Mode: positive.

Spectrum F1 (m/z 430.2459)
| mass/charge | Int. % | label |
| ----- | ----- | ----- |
| 430.2463 | 76 | precursor |
| 412.2350 | 27 | C22H30N5O3+ loss of H2O |
| 378.0908 | 6 |  |
| 370.7161 | 5 |  |
| 332.0241 | 6 |  |
| 302.1507 | 100 | C16H20N3O3+ |
| 270.2324 | 5 |  |
| 226.1555 | 55 | C11H20N3O2+ |
| 205.0981 | 8 | C11H13N2O2+ |
| 188.0714 | 6 | C11H10NO2+ |
| 129.1026 | 26 | C6H13N2O+ |
| 84.0816 | 38 | C5H10N+ |
| 70.0660 | 62 | C4H8N+ |
| 51.9021 | 4 |  |
Annotation?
Likely NCCCCC(N)C(=O)N1CCCC1C(=O)NC(Cc1c[nH]c2ccccc12)C(=O)O or a close isomer (C22H31N5O4, [M+H]+). Class: Carboxylic acids and derivatives. Confidence 0.74. Eluted at 263 s.
Structure candidates for C22H31N5O4 [M+H]+, most likely first: NCCCCC(N)C(=O)N1CCCC1C(=O)NC(Cc1c[nH]c2ccccc12)C(=O)O: 0.74; none of these: 0.26

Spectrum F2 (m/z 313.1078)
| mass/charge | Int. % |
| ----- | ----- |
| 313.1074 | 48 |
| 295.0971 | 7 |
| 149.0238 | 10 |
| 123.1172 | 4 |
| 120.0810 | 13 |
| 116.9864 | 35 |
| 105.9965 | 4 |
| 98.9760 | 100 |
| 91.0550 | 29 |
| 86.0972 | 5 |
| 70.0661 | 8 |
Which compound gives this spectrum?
By mass alone: 120.0810 C8H10N+, 91.0550 C7H7+, 86.0972 C5H12N+. Formula: undetermined. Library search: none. Eluted at 270 s.

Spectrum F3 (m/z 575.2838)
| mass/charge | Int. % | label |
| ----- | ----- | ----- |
| 575.2822 | 29 | precursor |
| 562.7349 | 6 |  |
| 551.8340 | 6 |  |
| 428.2154 | 26 | C18H30N5O7+ |
| 331.1613 | 35 |  |
| 284.8021 | 6 |  |
| 274.9908 | 6 |  |
| 245.1292 | 33 | C14H17N2O2+ |
| 226.1190 | 23 | C10H16N3O3+ |
| 217.1338 | 47 | C13H17N2O+ |
| 150.1136 | 6 | C6H16NO3+ |
| 120.0813 | 28 | C8H10N+ |
| 84.0449 | 5 | C4H6NO+ |
| 70.0660 | 100 | C4H8N+ |
Annotation?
Likely NC(=O)CCC(NC(=O)C1CCCN1C(=O)C1CCCN1C(=O)C(N)Cc1ccccc1)C(=O)NC(CO)C(=O)O or a close isomer (C27H38N6O8, [M+H]+). Class: Polypeptides. Confidence 0.71. Eluted at 271 s.
Structure candidates for C27H38N6O8 [M+H]+, most likely first: NC(=O)CCC(NC(=O)C1CCCN1C(=O)C1CCCN1C(=O)C(N)Cc1ccccc1)C(=O)NC(CO)C(=O)O: 0.71; none of these: 0.29

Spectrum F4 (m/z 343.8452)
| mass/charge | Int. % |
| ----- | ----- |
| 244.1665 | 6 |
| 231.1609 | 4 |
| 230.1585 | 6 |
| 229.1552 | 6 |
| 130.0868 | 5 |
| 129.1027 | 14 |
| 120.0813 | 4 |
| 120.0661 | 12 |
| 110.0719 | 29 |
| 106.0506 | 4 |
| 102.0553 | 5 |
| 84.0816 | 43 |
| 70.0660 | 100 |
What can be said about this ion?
By mass alone: 129.1027 C6H13N2O+, 120.0661 C4H10NO3+, 110.0719 C5H8N3+, 84.0816 C5H10N+. Formula: undetermined. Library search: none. Eluted at 272 s.

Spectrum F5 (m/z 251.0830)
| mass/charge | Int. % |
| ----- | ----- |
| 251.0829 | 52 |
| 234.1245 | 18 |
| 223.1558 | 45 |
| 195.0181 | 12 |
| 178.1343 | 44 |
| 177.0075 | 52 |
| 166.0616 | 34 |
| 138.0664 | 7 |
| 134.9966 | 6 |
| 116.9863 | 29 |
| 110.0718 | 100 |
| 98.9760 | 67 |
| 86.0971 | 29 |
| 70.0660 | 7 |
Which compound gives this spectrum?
Ion formula C10H16N2NaO2S+; adduct and structure open. Another ion of the same compound would help confirm this. Eluted at 263 s.

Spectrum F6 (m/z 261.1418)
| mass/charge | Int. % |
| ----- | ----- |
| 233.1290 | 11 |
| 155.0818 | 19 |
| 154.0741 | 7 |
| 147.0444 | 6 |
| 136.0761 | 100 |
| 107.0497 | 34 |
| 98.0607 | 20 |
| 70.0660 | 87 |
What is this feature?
Formula: undetermined. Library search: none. Eluted at 265 s.

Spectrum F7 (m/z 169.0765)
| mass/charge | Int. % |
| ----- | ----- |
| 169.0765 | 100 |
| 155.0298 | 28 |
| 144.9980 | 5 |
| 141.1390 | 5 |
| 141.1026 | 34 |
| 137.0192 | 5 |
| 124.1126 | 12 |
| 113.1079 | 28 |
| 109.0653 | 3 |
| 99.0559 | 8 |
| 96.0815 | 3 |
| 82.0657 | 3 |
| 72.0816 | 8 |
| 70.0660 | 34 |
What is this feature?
Tentative composition C11H9N2+. This spectrum alone may not be enough to confirm it. Eluted at 272 s.

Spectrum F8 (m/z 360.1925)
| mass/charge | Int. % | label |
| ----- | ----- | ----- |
| 360.1926 | 46 | precursor |
| 263.1396 | 70 | C14H19N2O3+ loss of C5H7NO |
| 217.1341 | 6 | C13H17N2O+ |
| 126.0554 | 8 | C6H8NO2+ |
| 98.0607 | 7 | C5H8NO+ |
| 70.0660 | 100 | C4H8N+ |
Identity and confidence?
Tentatively Pro-Pro-Phe, O=C(O)C(Cc1ccccc1)NC(=O)C1CCCN1C(=O)C1CCCN1 or a related isomer (C19H25N3O4, [M+H]+). Class: Polypeptides. Confidence 0.52. Eluted at 272 s.
Structure candidates for C19H25N3O4 [M+H]+, most likely first: Pro-Pro-Phe, O=C(O)C(Cc1ccccc1)NC(=O)C1CCCN1C(=O)C1CCCN1: 0.35; Pro-Phe-Pro, O=C(NC(Cc1ccccc1)C(=O)N1CCCC1C(=O)O)C1CCCN1: 0.04; none of these: 0.61

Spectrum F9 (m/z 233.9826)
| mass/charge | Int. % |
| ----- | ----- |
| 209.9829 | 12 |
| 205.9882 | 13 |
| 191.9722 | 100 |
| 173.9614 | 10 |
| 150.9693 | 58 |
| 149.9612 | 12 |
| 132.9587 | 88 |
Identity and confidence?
Reads as inorganic or metal-containing ion. Confidence 0.80. Eluted at 273 s.

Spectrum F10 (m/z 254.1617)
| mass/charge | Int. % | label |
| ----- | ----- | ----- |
| 254.1617 | 100 | precursor |
| 237.1351 | 5 | C11H17N4O2+ loss of NH3 |
| 195.1133 | 86 | C10H15N2O2+ loss of CH5N3 |
| 194.1293 | 11 | C10H16N3O+ loss of CH4N2O |
| 167.1184 | 6 | C9H15N2O+ loss of C2H5N3O |
| 86.0971 | 4 | C5H12N+ |
| 70.0660 | 8 | C4H8N+ |
Annotation?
Tentatively Verpacamide A, NC(N)=NCCCC1NC(=O)C2CCCN2C1=O or a related isomer (C11H19N5O2, [M+H]+). Class: Carboxylic acids and derivatives. Confidence 0.60. Eluted at 269 s.
Structure candidates for C11H19N5O2 [M+H]+, most likely first: Verpacamide A, NC(N)=NCCCC1NC(=O)C2CCCN2C1=O: 0.60; none of these: 0.40

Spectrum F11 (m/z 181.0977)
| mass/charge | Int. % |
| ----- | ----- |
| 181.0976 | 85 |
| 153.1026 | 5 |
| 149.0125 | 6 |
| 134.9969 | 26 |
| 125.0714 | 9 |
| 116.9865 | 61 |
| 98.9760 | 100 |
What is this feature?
Tentative composition C9H13N2O2+. May be an in-source fragment. Some main peaks are unassigned, so the spectrum may be mixed. Eluted at 265 s.

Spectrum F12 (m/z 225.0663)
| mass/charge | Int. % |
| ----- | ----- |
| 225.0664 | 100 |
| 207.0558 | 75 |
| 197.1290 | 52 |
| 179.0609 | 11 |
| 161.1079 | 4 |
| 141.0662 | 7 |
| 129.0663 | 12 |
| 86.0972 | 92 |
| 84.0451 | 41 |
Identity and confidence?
Ion formula C13H9N2O2+; adduct and structure open. Eluted at 269 s.

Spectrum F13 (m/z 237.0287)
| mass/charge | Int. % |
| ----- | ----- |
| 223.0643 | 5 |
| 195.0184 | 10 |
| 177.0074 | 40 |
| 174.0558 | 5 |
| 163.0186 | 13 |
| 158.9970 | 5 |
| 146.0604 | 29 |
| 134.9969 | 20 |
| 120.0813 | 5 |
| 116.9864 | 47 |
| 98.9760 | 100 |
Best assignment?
Reads as calcium adduct ion (CaC7H12NO4Na+). Confidence 0.77. Eluted at 271 s.

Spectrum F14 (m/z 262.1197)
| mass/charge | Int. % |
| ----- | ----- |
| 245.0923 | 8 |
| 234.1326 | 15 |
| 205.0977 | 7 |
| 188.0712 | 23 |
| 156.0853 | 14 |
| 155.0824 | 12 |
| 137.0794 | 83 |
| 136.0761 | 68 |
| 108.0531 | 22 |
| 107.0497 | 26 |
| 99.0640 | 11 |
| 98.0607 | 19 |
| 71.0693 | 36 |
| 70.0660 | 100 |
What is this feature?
By mass alone: 155.0824 C7H11N2O2+, 136.0761 C8H10NO+, 107.0497 C7H7O+, 98.0607 C5H8NO+. Formula: undetermined. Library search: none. Eluted at 268 s.

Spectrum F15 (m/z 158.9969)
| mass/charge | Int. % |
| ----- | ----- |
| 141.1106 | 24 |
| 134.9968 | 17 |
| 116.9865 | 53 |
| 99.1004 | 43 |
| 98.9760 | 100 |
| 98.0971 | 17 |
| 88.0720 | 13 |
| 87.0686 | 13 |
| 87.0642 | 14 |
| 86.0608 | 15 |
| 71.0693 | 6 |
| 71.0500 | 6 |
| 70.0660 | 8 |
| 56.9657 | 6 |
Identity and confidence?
Reads as inorganic or metal-containing ion. A better scan would help confirm this. Confidence 0.78. Eluted at 268 s.

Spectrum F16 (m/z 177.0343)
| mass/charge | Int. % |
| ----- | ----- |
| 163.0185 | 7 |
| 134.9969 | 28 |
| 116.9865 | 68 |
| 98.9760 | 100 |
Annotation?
Reads as calcium adduct ion (CaC7H9N2O+). Confidence 0.73. Eluted at 267 s.

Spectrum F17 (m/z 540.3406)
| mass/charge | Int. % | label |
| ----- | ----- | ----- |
| 540.3397 | 32 | precursor |
| 466.5441 | 7 |  |
| 427.2563 | 76 | C20H35N4O6+ |
| 330.2031 | 22 | C15H28N3O5+ |
| 312.1931 | 7 | C15H26N3O4+ |
| 308.1982 | 11 | C16H26N3O3+ |
| 290.3306 | 7 |  |
| 258.7224 | 7 |  |
| 211.1447 | 65 | C11H19N2O2+ |
| 198.2231 | 6 | C13H28N+ |
| 183.1496 | 60 | C10H19N2O+ |
| 133.1111 | 7 |  |
| 86.0972 | 47 | C5H12N+ |
| 70.0660 | 100 | C4H8N+ |
Identity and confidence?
Tentatively CCC(C)C(N)C(=O)N1CCCC1C(=O)N1CCCC1C(=O)NC(CC(C)C)C(=O)NC(C(=O)O)C(C)O or a related isomer (C26H45N5O7, [M+H]+). Class: Polypeptides. Confidence 0.52. Eluted at 271 s.
Structure candidates for C26H45N5O7 [M+H]+, most likely first: CCC(C)C(N)C(=O)N1CCCC1C(=O)N1CCCC1C(=O)NC(CC(C)C)C(=O)NC(C(=O)O)C(C)O: 0.28; CCC(C)C(N)C(=O)N1CCCC1C(=O)N1CCCC1C(=O)NC(C(=O)NC(C(=O)O)C(C)O)C(C)CC (in silico): 0.03; CC(C)CC(N)C(=O)N1CCCC1C(=O)N1CCCC1C(=O)NC(CC(C)C)C(=O)NC(C(=O)O)C(C)O (in silico): 0.03; none of these: 0.66

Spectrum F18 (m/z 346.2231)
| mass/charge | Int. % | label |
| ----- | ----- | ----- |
| 346.2231 | 89 | precursor |
| 247.1113 | 10 |  |
| 146.1179 | 100 | C7H16NO2+ |
| 123.1174 | 34 | C9H15+ |
| 106.0869 | 15 | C4H12NO2+ |
| 84.0815 | 8 | C5H10N+ |
| 81.0706 | 8 | C6H9+ |
| 70.0659 | 10 | C4H8N+ |
Annotation?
Likely formula C17H31NO6 ([M+H]+, ion C17H32NO6+). Confidence 0.83. Eluted at 260 s.
Structure candidates for C17H31NO6 [M+H]+, most likely first: CC(C)(O)CON1C(C)(C)CC(OC(=O)CCC(=O)O)CC1(C)C: 0.30; CC1(C)CC(OC(=O)CCC(=O)O)CC(C)(C)N1CCOCCO (in silico): 0.03; none of these: 0.67

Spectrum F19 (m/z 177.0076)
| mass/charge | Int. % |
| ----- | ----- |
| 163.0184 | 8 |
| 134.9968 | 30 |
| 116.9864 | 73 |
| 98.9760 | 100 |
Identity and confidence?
Reads as calcium adduct ion (CaC4H9O5+). Confidence 0.91. Eluted at 268 s.

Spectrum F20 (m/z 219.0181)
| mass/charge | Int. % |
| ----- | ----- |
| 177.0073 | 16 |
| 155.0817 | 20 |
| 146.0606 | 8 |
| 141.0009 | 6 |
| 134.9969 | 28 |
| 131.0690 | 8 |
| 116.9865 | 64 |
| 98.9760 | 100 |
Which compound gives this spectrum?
Losses from the precursor: C2H2O to 177.0073. Formula: undetermined. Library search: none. Eluted at 267 s.

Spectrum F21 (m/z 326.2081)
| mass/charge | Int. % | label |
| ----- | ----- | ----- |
| 326.2080 | 74 | precursor |
| 229.1552 | 100 | C11H21N2O3+ loss of C5H7NO |
| 195.1134 | 5 | C10H15N2O2+ |
| 126.0554 | 9 | C6H8NO2+ |
| 98.0607 | 6 | C5H8NO+ |
| 70.0660 | 81 | C4H8N+ |
Identity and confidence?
Tentatively Pro-Pro-Ile, CCC(C)C(NC(=O)C1CCCN1C(=O)C1CCCN1)C(=O)O or a related isomer (C16H27N3O4, [M+H]+). Class: Polypeptides. Confidence 0.52. Eluted at 271 s.
Structure candidates for C16H27N3O4 [M+H]+, most likely first: Pro-Pro-Ile, CCC(C)C(NC(=O)C1CCCN1C(=O)C1CCCN1)C(=O)O: 0.05; Pro-Pro-Leu, CC(C)CC(NC(=O)C1CCCN1C(=O)C1CCCN1)C(=O)O: 0.05; none of these: 0.90

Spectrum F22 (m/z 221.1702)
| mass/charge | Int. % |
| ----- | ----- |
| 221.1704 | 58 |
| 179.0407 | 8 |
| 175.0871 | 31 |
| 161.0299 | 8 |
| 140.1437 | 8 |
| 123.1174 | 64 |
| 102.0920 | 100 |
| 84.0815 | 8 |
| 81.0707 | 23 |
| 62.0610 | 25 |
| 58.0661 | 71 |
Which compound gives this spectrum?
By mass alone: 102.0920 C5H12NO+. Formula: undetermined. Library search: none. Eluted at 266 s.

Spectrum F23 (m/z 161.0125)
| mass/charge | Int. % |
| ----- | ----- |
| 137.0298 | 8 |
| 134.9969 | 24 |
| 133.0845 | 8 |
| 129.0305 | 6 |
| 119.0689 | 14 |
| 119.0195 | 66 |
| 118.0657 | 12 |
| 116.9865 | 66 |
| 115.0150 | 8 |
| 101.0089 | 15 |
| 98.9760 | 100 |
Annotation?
Reads as magnesium adduct ion (MgC4H9O3S+). Confidence 0.77. Eluted at 262 s.

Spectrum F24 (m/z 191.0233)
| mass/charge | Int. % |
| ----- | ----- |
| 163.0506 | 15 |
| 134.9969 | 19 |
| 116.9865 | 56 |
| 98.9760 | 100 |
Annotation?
Reads as calcium adduct ion (CaC5H11O5+). Confidence 0.88. Eluted at 268 s.

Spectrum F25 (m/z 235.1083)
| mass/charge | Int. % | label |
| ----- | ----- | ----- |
| 235.1079 | 62 | precursor |
| 207.1244 | 11 |  |
| 207.1132 | 65 | C11H15N2O2+ loss of CO |
| 189.1027 | 9 | C11H13N2O+ loss of CH2O2 |
| 179.1070 | 9 | C11H15O2+ loss of CN2O |
| 166.0617 | 13 |  |
| 162.1028 | 13 |  |
| 162.0918 | 19 | C10H12NO+ loss of C2H3NO2 |
| 120.0813 | 100 | C8H10N+ |
| 110.0718 | 54 |  |
| 87.0559 | 11 | C3H7N2O+ |
| 86.0973 | 11 |  |
| 70.0660 | 28 | C4H8N+ |
| 60.0453 | 14 | C2H6NO+ |
What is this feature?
Likely formula C12H14N2O3 ([M+H]+, ion C12H15N2O3+). Class: Carboxylic acids and derivatives. Confidence 0.77. Eluted at 269 s.
Structure candidates for C12H14N2O3 [M+H]+, most likely first: CYCLO(-PHE-SER), O=C1NC(Cc2ccccc2)C(=O)NC1CO: 0.26; none of these: 0.74

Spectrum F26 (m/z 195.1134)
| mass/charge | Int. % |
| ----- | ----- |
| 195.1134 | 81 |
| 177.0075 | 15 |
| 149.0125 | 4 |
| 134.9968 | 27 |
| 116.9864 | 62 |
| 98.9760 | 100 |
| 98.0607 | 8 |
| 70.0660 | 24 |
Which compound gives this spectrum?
Tentative composition C10H15N2O2+. Some main peaks are unassigned, so the spectrum may be mixed. Eluted at 270 s.

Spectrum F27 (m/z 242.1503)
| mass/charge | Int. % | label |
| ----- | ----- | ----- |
| 242.1495 | 4 | precursor |
| 225.1239 | 100 | C11H17N2O3+ loss of NH3 |
| 197.1290 | 84 | C10H17N2O2+ loss of CH3NO |
| 141.0662 | 7 | C6H9N2O2+ |
| 129.0663 | 9 | C5H9N2O2+ |
| 86.0972 | 67 | C5H12N+ |
| 84.0451 | 25 | C4H6NO+ |
Identity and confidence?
Tentatively CC(C)CC1NC(=O)C(CCC(N)=O)NC1=O or a related isomer (C11H19N3O3, [M+H]+). Class: Carboxylic acids and derivatives. Confidence 0.64. Eluted at 266 s.
Structure candidates for C11H19N3O3 [M+H]+, most likely first: CC(C)CC1NC(=O)C(CCC(N)=O)NC1=O: 0.64; 3-(5-butan-2-yl-3,6-dioxopiperazin-2-yl)propanamide, CCC(C)C1NC(=O)C(CCC(N)=O)NC1=O (in silico): 0.03; none of these: 0.33

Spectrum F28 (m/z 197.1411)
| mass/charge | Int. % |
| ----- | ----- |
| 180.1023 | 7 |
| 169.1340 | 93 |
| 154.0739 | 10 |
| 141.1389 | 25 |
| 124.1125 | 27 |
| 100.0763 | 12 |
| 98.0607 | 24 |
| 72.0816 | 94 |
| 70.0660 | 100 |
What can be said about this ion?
By mass alone: 169.1340 C9H17N2O+, 141.1389 C8H17N2+, 124.1125 C8H14N+, 100.0763 C5H10NO+, 98.0607 C5H8NO+. Formula: undetermined. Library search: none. Eluted at 260 s.

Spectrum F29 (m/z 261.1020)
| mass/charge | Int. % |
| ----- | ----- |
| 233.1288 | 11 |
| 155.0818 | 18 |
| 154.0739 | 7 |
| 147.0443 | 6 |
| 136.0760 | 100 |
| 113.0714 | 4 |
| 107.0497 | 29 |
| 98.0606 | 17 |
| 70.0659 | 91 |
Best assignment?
By mass alone: 155.0818 C7H11N2O2+, 136.0760 C8H10NO+, 107.0497 C7H7O+, 98.0606 C5H8NO+. Formula: undetermined. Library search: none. Eluted at 265 s.

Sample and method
Organism: Bacillus amyloliquefaciens
MS platform: Q Exactive
Preparation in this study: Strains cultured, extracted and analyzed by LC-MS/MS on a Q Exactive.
Strain: GZYCT-4
Data set: Tiny Earth JGI strains Batch 1
Keywords: Tiny Earth, JGI, Antibiotic Discovery
Repository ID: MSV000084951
